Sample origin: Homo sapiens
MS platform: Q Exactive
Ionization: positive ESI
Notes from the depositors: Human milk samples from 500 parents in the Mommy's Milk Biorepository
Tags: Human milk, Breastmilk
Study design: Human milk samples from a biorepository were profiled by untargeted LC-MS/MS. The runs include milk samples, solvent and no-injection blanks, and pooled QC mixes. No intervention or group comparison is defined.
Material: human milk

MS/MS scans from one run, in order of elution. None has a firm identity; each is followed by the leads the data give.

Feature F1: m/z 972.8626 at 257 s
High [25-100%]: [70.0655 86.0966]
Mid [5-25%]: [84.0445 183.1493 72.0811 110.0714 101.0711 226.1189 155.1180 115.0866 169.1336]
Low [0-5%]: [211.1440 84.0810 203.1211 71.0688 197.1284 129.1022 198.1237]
Fragments with one fitting formula: 169.1336 C9H17N2O+, 155.1180 C8H15N2O+, 115.0866 C5H11N2O+, 110.0714 C5H8N3+, 101.0711 C4H9N2O+, 86.0966 C5H12N+, 84.0445 C4H6NO+, 72.0811 C4H10N+, 70.0655 C4H8N+. Formula: undetermined. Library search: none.

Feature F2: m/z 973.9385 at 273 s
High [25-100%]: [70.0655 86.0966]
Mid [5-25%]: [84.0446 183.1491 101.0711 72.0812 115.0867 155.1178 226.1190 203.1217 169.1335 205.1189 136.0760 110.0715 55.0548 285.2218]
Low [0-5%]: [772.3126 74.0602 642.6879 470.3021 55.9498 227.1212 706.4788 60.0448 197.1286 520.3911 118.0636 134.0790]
Fragments with one fitting formula: 169.1335 C9H17N2O+, 155.1178 C8H15N2O+, 136.0760 C8H10NO+, 115.0867 C5H11N2O+, 110.0715 C5H8N3+, 101.0711 C4H9N2O+, 86.0966 C5H12N+, 84.0446 C4H6NO+, 72.0812 C4H10N+, 70.0655 C4H8N+. Formula: undetermined. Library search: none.

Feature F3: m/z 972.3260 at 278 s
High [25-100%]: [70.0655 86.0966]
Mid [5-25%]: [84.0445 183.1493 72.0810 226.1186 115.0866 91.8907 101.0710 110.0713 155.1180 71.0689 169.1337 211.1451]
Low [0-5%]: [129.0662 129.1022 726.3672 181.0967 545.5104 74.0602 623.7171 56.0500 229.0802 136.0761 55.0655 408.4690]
Fragments with one fitting formula: 169.1337 C9H17N2O+, 155.1180 C8H15N2O+, 115.0866 C5H11N2O+, 110.0713 C5H8N3+, 101.0710 C4H9N2O+, 86.0966 C5H12N+, 84.0445 C4H6NO+, 72.0810 C4H10N+, 70.0655 C4H8N+. Formula: undetermined. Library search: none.
